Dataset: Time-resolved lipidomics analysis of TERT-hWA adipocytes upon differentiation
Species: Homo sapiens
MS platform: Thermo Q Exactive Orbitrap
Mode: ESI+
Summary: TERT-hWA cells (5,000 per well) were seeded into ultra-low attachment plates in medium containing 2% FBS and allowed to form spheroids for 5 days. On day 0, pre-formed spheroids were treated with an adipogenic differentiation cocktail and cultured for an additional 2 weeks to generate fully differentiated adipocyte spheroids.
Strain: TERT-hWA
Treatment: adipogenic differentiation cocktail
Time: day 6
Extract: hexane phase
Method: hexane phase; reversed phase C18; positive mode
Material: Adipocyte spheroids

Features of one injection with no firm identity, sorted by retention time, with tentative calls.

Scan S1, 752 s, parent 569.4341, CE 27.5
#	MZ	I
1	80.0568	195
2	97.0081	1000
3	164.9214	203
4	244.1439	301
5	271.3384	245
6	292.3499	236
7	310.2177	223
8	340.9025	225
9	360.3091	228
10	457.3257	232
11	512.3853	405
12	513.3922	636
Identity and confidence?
Composition C35H62KO3+; not identified further. This ion alone may not settle the call.

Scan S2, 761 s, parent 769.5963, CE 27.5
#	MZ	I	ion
1	81.0705	41	C6H9+
2	90.9773	53
3	97.0087	42
4	109.1018	36	C8H13+
5	195.0997	169	C9H16NaO3+
6	216.9229	35
7	218.9202	34
8	226.9520	54
9	465.3576	36	C26H50NaO5+
10	487.3399	183	C28H48NaO5+
11	515.3720	153	C30H52NaO5+
12	575.5049	96
13	597.4854	117
14	769.5965	1000	precursor
Which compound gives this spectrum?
Best ion formula, uncertain: C46H82NaO7+.

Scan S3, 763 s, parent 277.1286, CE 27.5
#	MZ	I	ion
1	80.9486	84
2	82.9456	87
3	89.0604	21
4	90.9773	33
5	97.0081	26
6	105.0187	25
7	129.0187	63	C5H5O4+
8	133.0499	79	C5H9O4+
9	149.0238	31
10	157.0499	1000	C7H9O4+
11	217.1071	71	C10H17O5+ (loss of C2H4O2)
12	235.1698	34
Which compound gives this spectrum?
[M+H]+ of C12H20O7, probably Triethyl citrate, CCOC(=O)CC(O)(CC(=O)OCC)C(=O)OCC.
Possible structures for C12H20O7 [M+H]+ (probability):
  Triethyl citrate, CCOC(=O)CC(O)(CC(=O)OCC)C(=O)OCC, p=0.87
  none of these, p=0.13

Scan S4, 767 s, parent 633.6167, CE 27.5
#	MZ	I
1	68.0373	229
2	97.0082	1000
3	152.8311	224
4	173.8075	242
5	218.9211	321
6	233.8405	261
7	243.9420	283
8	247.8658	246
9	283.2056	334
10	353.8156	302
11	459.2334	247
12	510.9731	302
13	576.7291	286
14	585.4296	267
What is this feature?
Reads as inorganic or metal-containing ion.

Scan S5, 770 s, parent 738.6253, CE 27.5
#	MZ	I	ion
1	57.0708	197	C4H9+
2	67.0551	356	C5H7+
3	71.0864	150	C5H11+
4	81.0708	241	C6H9+
5	83.0863	219	C6H11+
6	95.0862	379	C7H11+
7	97.0082	177
8	97.1019	182	C7H13+
9	109.1018	895	C8H13+
10	173.1178	414	C9H17O3+
11	237.2217	218	C16H29O+
12	465.3587	1000	C28H49O5+
13	467.3746	792	C28H51O5+
14	549.4891	862	C35H65O4+
Which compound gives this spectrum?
[M+NH4]+ of C44H80O7; a weak lead is CCCCCC=CCC=CCCCCCCCC(=O)OCC(CO)COC(=O)CCCC(=O)OC(CCCCCCCC)CCCCCCCC or something close to it.

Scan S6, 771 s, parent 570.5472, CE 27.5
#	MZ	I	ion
1	57.0708	723	C4H9+
2	67.0551	401	C5H7+
3	69.0707	366	C5H9+
4	71.0864	650	C5H11+
5	81.0706	560	C6H9+
6	83.0863	399	C6H11+
7	85.1019	441	C6H13+
8	89.0605	349
9	95.0862	812	C7H11+
10	109.1017	509	C8H13+
11	121.1018	287	C9H13+
12	133.0863	318
13	135.1172	273	C10H15+
14	570.5491	1000	precursor
Identity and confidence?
Best ion formula, uncertain: C35H72NO4+. This spectrum alone may not be enough to confirm it.

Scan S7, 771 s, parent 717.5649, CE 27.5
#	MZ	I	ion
1	89.0606	20
2	95.0860	26	C7H11+
3	97.0070	44
4	109.1018	23	C8H13+
5	123.1172	20	C9H15+
6	195.0996	163	C9H16NaO3+
7	453.3587	52	C27H49O5+
8	461.3247	26	C26H46NaO5+
9	475.3408	273	C27H48NaO5+
10	489.3556	19	C28H50NaO5+
11	523.4734	61	C33H63O4+
12	545.4564	49	C33H62NaO4+
13	617.7797	18
14	717.5657	1000	precursor
Annotation?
Best ion formula, uncertain: C42H78NaO7+.

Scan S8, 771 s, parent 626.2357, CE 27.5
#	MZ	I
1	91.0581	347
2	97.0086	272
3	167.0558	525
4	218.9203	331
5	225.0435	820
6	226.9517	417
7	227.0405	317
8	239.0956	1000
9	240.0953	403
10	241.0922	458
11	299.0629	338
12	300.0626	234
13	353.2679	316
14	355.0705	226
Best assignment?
No formula scored well. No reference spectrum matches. The spectrum may be mixed.

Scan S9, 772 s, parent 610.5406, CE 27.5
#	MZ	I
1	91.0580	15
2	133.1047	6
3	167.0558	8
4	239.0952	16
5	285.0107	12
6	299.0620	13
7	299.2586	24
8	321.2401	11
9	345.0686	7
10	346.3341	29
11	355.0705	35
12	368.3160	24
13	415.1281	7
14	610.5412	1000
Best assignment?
Reads as siloxane background ion.

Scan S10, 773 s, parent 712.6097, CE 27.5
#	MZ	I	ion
1	57.0708	208	C4H9+
2	65.9301	376
3	67.0551	229	C5H7+
4	71.0864	166	C5H11+
5	83.0863	119	C6H11+
6	85.1020	151	C6H13+
7	95.0862	182	C7H11+
8	109.1017	558	C8H13+
9	173.1174	224	C9H17O3+
10	225.2219	142	C15H29O+
11	439.3420	167
12	453.3586	1000	C27H49O5+
13	467.3747	151	C28H51O5+
14	523.4737	365	C33H63O4+
Identity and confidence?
Best ion formula, uncertain: C42H82NO7+.

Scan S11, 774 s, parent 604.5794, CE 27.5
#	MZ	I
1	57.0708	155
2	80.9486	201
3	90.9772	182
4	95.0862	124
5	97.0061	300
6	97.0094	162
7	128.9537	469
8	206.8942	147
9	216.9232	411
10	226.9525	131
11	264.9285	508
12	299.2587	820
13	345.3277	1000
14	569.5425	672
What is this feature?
Precursor loses H2O + NH3 to 569.5425. Fragments with one fitting formula: 95.0862 C7H11+. No formula scored well. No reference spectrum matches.

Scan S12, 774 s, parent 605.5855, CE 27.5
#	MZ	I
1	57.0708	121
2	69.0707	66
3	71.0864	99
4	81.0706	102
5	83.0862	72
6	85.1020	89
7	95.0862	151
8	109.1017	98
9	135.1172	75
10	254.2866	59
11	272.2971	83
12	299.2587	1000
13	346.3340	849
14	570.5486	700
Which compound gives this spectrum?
Precursor loses H2O + NH3 to 570.5486. Fragments with one fitting formula: 135.1172 C10H15+, 109.1017 C8H13+, 95.0862 C7H11+, 85.1020 C6H13+, 83.0862 C6H11+, 81.0706 C6H9+. No formula scored well. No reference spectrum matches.

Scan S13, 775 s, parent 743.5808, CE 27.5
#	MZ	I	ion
1	57.0708	26	C4H9+
2	83.0863	25	C6H11+
3	95.0863	30	C7H11+
4	109.1018	46	C8H13+
5	195.0997	234	C9H16NaO3+
6	355.0715	33
7	359.0298	42
8	465.3587	63	C28H49O5+
9	467.3745	45	C28H51O5+
10	487.3408	258	C28H48NaO5+
11	489.3565	153	C28H50NaO5+
12	549.4893	84	C35H65O4+
13	571.4709	98	C35H64NaO4+
14	743.5809	1000	precursor
What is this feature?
Best ion formula, uncertain: C44H80NaO7+.

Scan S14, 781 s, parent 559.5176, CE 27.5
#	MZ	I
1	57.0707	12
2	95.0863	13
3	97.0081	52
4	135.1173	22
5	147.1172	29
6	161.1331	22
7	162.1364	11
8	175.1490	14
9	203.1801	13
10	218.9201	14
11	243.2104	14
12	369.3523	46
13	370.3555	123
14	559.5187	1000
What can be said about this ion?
Composition C34H68N2NaO2+; not identified further. This ion alone may not settle the call.

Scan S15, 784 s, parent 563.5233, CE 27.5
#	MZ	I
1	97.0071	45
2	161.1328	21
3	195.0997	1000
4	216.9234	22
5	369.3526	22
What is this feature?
Best ion formula, uncertain: C36H68NO3+. What was isolated is the M+1 isotope of that ion. The spectrum may be mixed.

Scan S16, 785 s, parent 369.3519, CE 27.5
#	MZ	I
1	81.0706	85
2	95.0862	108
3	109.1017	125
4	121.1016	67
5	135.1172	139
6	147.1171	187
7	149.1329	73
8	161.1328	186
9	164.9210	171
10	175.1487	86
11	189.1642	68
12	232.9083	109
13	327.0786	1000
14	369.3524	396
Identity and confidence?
Composition C27H45+; not identified further. Much of the strong signal is not assigned to this ion.

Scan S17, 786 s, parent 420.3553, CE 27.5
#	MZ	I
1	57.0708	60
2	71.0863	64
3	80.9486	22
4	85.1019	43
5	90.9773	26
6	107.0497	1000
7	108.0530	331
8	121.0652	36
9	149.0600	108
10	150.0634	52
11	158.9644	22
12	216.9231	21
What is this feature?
[M+H]+ of C27H46O3; a weak lead is decyl 3-(3,5-ditert-butyl-4-hydroxyphenyl)propanoate, CCCCCCCCCCOC(=O)CCc1cc(C(C)(C)C)c(O)c(C(C)(C)C)c1 or something close to it. Class: Fatty Acyls. What was isolated is the M+1 isotope of that ion.

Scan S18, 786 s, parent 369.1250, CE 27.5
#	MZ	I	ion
1	66.0008	62
2	81.0706	61	C6H9+
3	95.0861	80	C7H11+
4	97.1018	44	C7H13+
5	109.1017	91	C8H13+
6	135.1171	109	C10H15+
7	147.1171	135	C11H15+
8	149.1327	69	C11H17+
9	161.1328	140	C12H17+
10	164.9209	210
11	175.1484	51
12	232.9083	160
13	243.2113	47
14	327.0786	1000	C18H16O4P+ (loss of C3H6)
Identity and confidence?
C21H22O4P+; most likely C21H21O4P as [M+H]+. No structure assigned. Class: Organic phosphoric acids and derivatives. This scan alone may not settle the call. The spectrum may be mixed.
Possible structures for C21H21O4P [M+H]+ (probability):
  2-Isopropylphenyl diphenyl phosphate, CC(C)c1ccccc1OP(=O)(Oc1ccccc1)Oc1ccccc1, p=0.22
  diphenyl (4-propan-2-ylphenyl) phosphate, CC(C)c1ccc(OP(=O)(Oc2ccccc2)Oc2ccccc2)cc1, p=0.06
  none of these, p=0.72

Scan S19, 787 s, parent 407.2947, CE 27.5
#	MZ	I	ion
1	57.0708	1000	C4H9+
2	62.9826	27
3	89.0603	28
4	97.0062	37
5	135.0030	29
6	149.0237	67
7	237.1278	61	C17H17O+
8	239.1071	309	C16H15O2+
9	293.1905	32
10	295.1698	565	C20H23O2+
11	307.2059	65	C22H27O+
12	349.2532	194	C25H33O+ (loss of C3H6O)
13	351.2325	662	C24H31O2+ (loss of C4H8)
14	407.2955	233	precursor
What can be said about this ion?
Best ion formula, uncertain: C28H39O2+.
Possible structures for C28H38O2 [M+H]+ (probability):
  CC(C)(C)c1cc2c(c(-c3c(O)c(C(C)(C)C)cc4c3CCCC4)c1O)CCCC2, p=0.26
  CC(C)=CC1=CC(=C2C=C(C(C)(C)C)C(=O)C(C(C)(C)C)=C2)C=C(C(C)(C)C)C1=O, p=0.05
  CC(C)C1=CC(=C=C2C=C(C(C)(C)C)C(=O)C(C(C)(C)C)=C2)C=C(C(C)(C)C)C1=O (in silico), p=0.03
  none of these, p=0.66

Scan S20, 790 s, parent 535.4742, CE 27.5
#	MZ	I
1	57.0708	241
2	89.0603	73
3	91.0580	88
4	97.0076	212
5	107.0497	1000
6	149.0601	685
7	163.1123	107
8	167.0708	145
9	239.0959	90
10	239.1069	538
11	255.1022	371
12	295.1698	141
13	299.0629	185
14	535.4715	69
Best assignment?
Fragments with one fitting formula: 163.1123 C11H15O+, 107.0497 C7H7O+, 89.0603 C4H9O2+. No formula scored well. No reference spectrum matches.

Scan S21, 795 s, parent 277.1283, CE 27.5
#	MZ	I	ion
1	65.9305	22
2	65.9324	108
3	80.9485	59
4	82.9457	71
5	89.0604	23
6	90.9774	23
7	97.0059	25
8	97.0091	22
9	105.0188	21
10	129.0186	40	C5H5O4+
11	133.0500	88	C5H9O4+
12	149.0237	31
13	157.0499	1000	C7H9O4+
14	217.1077	84	C10H17O5+ (loss of C2H4O2)
Annotation?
[M+H]+ of C12H20O7, probably Triethyl citrate, CCOC(=O)CC(O)(CC(=O)OCC)C(=O)OCC. Class: Carboxylic acids and derivatives.
Possible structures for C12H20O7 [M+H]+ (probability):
  Triethyl citrate, CCOC(=O)CC(O)(CC(=O)OCC)C(=O)OCC, p=0.87
  none of these, p=0.13

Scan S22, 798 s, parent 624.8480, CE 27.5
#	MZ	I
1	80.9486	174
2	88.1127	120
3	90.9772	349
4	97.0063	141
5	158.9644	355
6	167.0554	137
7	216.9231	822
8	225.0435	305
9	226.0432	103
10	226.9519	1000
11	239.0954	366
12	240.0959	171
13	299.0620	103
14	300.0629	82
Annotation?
Reads as inorganic or metal-containing ion.

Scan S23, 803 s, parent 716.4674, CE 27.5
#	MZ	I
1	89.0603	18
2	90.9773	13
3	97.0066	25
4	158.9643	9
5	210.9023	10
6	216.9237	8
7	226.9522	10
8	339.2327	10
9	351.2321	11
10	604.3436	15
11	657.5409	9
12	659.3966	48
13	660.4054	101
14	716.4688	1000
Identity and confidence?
Precursor loses C4H8 to 660.4054. Fragments with one fitting formula: 89.0603 C4H9O2+. Often a marker: 89.0603 (polyethylene glycol unit); isomers are possible. No formula scored well. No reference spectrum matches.

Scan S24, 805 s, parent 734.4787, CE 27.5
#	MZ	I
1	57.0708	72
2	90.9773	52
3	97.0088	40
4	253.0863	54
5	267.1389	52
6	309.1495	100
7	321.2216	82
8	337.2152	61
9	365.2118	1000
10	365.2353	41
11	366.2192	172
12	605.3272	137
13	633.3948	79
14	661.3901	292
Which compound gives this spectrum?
Tentative formulas, best first: C48H64NO5+, score 0.56. If C48H64NO5+: fragments: 661.3901 C44H53O5+, 633.3948 C43H53O4+, 605.3272 C40H45O5+, 365.2118 C24H29O3+, 321.2216 C23H29O+, 309.1495 C20H21O3+, 267.1389 C18H19O2+, 253.0863 C16H13O3+, 57.0708 C4H9+. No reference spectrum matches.

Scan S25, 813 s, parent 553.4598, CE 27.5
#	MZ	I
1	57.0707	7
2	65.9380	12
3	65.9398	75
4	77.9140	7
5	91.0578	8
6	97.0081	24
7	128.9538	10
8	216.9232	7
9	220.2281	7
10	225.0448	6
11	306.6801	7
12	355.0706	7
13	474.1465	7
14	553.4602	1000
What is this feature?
Composition C35H62NaO3+; not identified further. This ion alone may not settle the call.

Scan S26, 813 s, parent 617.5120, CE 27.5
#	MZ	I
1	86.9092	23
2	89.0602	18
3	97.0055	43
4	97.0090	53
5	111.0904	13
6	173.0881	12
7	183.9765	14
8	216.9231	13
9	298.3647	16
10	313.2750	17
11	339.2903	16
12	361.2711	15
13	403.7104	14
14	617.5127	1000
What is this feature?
Composition C37H70NaO5+; not identified further. This ion alone may not settle the call.

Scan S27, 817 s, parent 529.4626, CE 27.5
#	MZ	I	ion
1	57.0708	182	C4H9+
2	71.0863	69	C5H11+
3	85.1018	51	C6H13+
4	97.0086	89
5	147.0442	209	C9H7O2+
6	161.0961	25
7	165.0550	1000	C9H9O3+
8	203.1070	218	C13H15O2+
9	219.1751	31
10	221.1175	521	C13H17O3+
11	225.1125	30
12	235.1697	41	C15H23O2+
13	259.1696	371	C17H23O2+
Identity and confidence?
[M+H]+ of C35H60O3; a weak lead is CCCCCCCCCCCCCCCCCCOC(=O)C=Cc1cc(C(C)(C)C)c(O)c(C(C)(C)C)c1 or something close to it. Class: Fatty Acyls.
Possible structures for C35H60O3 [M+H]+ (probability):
  CCCCCCCCCCCCCCCCCCOC(=O)C=Cc1cc(C(C)(C)C)c(O)c(C(C)(C)C)c1, p=0.69
  none of these, p=0.31

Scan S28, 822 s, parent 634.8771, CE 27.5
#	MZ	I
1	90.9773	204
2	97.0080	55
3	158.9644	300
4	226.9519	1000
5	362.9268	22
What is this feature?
Reads as inorganic or metal-containing ion.

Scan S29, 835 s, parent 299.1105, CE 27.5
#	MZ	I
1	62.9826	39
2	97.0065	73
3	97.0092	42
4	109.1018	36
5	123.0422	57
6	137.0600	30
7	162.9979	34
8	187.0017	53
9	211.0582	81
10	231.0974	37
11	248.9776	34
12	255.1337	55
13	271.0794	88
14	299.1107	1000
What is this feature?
[M+Na]+ of C12H20O7; a weak lead is Triethyl citrate, CCOC(=O)CC(O)(CC(=O)OCC)C(=O)OCC or something close to it.
